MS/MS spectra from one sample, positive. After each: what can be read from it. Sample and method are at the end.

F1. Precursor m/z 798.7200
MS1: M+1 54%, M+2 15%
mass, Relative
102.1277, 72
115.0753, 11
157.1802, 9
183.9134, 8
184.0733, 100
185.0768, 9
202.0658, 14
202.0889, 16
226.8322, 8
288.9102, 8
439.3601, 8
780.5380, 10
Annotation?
No annotation. RT 5.7 min. Energy setting: 23.

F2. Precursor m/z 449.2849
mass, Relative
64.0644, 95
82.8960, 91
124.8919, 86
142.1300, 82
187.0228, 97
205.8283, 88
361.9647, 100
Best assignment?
Ion formula probably C20H38N6NaO4+. The spectrum may be mixed. RT 5.7 min. Energy setting: 23.

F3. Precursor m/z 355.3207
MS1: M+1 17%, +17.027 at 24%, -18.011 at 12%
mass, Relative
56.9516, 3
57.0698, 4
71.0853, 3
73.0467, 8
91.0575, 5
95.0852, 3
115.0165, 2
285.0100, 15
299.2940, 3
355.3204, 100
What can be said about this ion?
Ion formula probably C22H43O3+. Another ion of the same compound would help confirm this. RT 5.9 min. Energy setting: 23.

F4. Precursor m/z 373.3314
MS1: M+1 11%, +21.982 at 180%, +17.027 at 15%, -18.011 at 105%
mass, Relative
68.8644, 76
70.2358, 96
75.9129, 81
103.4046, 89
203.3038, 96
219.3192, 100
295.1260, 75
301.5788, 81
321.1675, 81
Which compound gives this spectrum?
Ion formula probably C22H45O4+. Much of the strong signal is not assigned to this ion. RT 5.9 min. Energy setting: 23.

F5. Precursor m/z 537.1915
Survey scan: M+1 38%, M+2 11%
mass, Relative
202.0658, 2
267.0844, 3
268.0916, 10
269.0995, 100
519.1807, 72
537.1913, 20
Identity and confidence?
The ion at 269.0995 would be the monomer if this is a proton-bound dimer. Ranked ion formulas (unconfirmed): C28H34NaO7S+ (score 0.23, explains 79%). Mass differences fit H2O to 519.1807. RT 5.9 min. Energy setting: 23.

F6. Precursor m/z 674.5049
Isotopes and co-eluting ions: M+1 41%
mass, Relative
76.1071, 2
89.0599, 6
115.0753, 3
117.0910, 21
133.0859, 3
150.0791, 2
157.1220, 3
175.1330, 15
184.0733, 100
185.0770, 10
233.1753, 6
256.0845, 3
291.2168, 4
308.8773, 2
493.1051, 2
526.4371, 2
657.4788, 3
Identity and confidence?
No annotation. RT 6.2 min. Energy setting: 23.

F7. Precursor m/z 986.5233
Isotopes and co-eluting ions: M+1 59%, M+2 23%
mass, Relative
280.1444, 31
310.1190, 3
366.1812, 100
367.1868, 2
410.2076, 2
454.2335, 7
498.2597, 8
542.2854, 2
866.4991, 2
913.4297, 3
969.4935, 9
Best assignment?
Tentatively CC(C)(C)c1cc(CCC(=O)OCCOCCOCCOCCOCCOCCOCCOC(=O)CCc2cc(-n3nc4ccccc4n3)c(O)c(C(C)(C)C)c2)cc(-n2nc3ccccc3n2)c1O or a related isomer (C52H68N6O12, [M+NH4]+). RT 6.2 min. Energy setting: 23.
Assigned peaks: 454.2335: C25H32N3O5+ | 366.1812: C21H24N3O3+ | 280.1444: C17H18N3O+
Chance of each structure for C52H68N6O12 [M+NH4]+: CC(C)(C)c1cc(CCC(=O)OCCOCCOCCOCCOCCOCCOCCOC(=O)CCc2cc(-n3nc4ccccc4n3)c(O)c(C(C)(C)C)c2)cc(-n2nc3ccccc3n2)c1O, p=36% | CC(C)(C)c1cc(CCC(=O)OCCOCCOCCOCCOCCOCCOCCOC(=O)CCc2cc(-n3n4c5ccccc5n34)c(O)c(C(C)(C)C)c2)cc(-n2n3c4ccccc4n23)c1O, p=12% | other, p=52%

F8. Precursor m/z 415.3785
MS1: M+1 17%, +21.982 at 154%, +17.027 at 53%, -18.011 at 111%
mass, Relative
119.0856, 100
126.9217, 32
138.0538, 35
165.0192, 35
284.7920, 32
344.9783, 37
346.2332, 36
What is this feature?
Ion formula probably C25H51O4+. Another ion of the same compound would help confirm this. RT 6.5 min. Energy setting: 23.

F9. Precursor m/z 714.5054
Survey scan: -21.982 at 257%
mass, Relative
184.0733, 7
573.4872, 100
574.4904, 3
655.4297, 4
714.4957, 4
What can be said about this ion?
Mass differences fit C2H8NO4P to 573.4872. RT 6.8 min. Energy setting: 23.

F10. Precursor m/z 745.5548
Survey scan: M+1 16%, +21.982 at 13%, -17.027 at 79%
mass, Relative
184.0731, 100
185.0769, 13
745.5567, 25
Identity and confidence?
Ion formula probably C41H79NO8P+. RT 6.8 min. Energy setting: 23.

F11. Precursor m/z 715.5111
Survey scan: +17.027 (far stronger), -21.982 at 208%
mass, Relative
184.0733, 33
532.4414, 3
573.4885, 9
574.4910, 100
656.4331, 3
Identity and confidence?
Ion formula probably C39H73NO8P+. The selected precursor is its M+1 isotope peak. RT 6.8 min. Energy setting: 23.

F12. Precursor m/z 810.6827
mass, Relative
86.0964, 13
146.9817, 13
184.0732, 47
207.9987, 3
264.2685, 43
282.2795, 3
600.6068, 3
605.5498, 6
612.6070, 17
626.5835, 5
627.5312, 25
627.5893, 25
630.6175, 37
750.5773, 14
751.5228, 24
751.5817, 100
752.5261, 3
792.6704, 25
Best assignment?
Unknown. The spectrum may be mixed. RT 8.3 min. Energy setting: 23.

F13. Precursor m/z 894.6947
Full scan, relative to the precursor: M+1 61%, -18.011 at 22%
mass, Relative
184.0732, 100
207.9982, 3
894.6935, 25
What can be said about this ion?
C52H97NO8P+; most likely C52H96NO8P as [M+H]+. No structure assigned. RT 9.0 min. Energy setting: 23.
Assigned peaks: 894.6935: precursor | 184.0732: C5H15NO4P+

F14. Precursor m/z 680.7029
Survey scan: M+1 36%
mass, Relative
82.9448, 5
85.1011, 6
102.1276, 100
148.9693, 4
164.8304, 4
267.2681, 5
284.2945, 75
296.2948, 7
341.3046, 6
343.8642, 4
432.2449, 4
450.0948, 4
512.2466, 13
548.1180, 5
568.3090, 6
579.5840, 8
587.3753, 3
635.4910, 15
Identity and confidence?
Ranked ion formulas (unconfirmed): C43H90N3O2+ (score 0.15, explains 43%). RT 9.0 min. Energy setting: 23.

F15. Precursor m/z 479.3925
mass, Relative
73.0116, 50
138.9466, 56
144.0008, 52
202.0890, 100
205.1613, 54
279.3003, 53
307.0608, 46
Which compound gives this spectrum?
Ion formula probably C29H52NO4+. The selected precursor is its M+1 isotope peak. The spectrum may be mixed. RT 11.3 min. Energy setting: 23.

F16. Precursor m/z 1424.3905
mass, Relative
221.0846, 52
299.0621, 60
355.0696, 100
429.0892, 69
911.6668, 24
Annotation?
Likely siloxane background ion. This scan alone may not settle the call. RT 11.4 min. Energy setting: 23.

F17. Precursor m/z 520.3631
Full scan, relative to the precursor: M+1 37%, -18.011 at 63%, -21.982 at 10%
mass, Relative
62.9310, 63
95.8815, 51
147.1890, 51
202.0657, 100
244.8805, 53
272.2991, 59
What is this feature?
Ion formula probably C30H50NO6+. Much of the strong signal is not assigned to this ion. RT 11.6 min. Energy setting: 23.

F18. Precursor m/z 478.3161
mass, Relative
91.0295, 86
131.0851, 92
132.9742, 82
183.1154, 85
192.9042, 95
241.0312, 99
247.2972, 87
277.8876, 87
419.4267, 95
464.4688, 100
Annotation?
Ion formula probably C27H44NO6+. Much of the strong signal is not assigned to this ion. The spectrum may be mixed. RT 12.1 min. Energy setting: 23.

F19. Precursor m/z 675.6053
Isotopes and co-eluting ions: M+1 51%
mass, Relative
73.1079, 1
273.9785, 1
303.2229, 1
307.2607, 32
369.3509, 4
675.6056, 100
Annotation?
Ion formula probably C45H80NaO2+. RT 12.7 min. Energy setting: 23.
Assigned peaks: 675.6056: precursor | 369.3509: C27H45+ | 307.2607: C18H36NaO2+
Chance of each structure for C45H80O2 [M+Na]+: CCCCCCCCCCCCCCCCCC(=O)OC1CCC2(C)C(=CCC3C2CCC2(C)C(C(C)CCCC(C)C)CCC32)C1, p=30% | CCCCCCCCC=CCCCCCCCC(=O)OC1CCC2(C)C(CCC3C2CCC2(C)C(C(C)CCCC(C)C)CCC32)C1, p=6% | other, p=64%

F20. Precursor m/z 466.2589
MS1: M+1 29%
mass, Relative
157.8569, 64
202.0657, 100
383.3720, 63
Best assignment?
Ion formula probably C28H36NO5+. RT 13.1 min. Energy setting: 23.

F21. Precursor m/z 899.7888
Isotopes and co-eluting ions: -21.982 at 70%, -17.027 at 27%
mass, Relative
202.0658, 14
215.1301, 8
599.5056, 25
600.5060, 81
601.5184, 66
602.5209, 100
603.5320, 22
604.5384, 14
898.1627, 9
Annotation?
The ion is C57H104NO6+. The selected precursor is its M+1 isotope peak. RT 13.1 min. Energy setting: 23.

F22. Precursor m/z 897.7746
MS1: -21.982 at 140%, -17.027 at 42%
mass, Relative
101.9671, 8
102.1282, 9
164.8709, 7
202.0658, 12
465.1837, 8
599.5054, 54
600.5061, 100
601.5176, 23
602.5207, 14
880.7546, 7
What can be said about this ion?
The ion is C57H102NO6+. The selected precursor is its M+1 isotope peak. RT 13.2 min. Energy setting: 23.

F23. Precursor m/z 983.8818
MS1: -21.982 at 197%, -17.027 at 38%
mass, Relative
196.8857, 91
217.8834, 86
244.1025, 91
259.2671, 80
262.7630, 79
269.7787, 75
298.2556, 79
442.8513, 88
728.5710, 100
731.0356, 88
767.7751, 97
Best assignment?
Ion formula probably C63H116NO6+. The selected precursor is its M+1 isotope peak. RT 13.6 min. Energy setting: 23.

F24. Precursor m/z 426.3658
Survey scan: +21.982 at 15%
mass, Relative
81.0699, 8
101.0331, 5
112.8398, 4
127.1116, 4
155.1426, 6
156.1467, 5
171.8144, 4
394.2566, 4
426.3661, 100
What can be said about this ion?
The ion is C26H49O4+. The selected precursor is its M+1 isotope peak. RT 14.9 min. Energy setting: 23.

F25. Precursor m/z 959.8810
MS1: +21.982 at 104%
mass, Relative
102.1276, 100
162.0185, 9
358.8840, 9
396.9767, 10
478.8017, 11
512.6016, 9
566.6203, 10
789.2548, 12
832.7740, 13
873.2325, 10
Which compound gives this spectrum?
Ion formula probably C61H116NO6+. The selected precursor is its M+1 isotope peak. RT 16.3 min. Energy setting: 23.

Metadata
Organism: Homo sapiens
MS platform: Thermo Orbitrap Exploris 240
Study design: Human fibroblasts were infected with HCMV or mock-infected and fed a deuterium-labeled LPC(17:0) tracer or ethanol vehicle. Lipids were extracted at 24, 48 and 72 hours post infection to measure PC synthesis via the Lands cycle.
Sample: time: 48 hours post infection; strain: HFF-hTERT fibroblasts; material: cultured fibroblast cells; treatment: mock infection; sample source: Primary human fibroblast cells (HFF)
Data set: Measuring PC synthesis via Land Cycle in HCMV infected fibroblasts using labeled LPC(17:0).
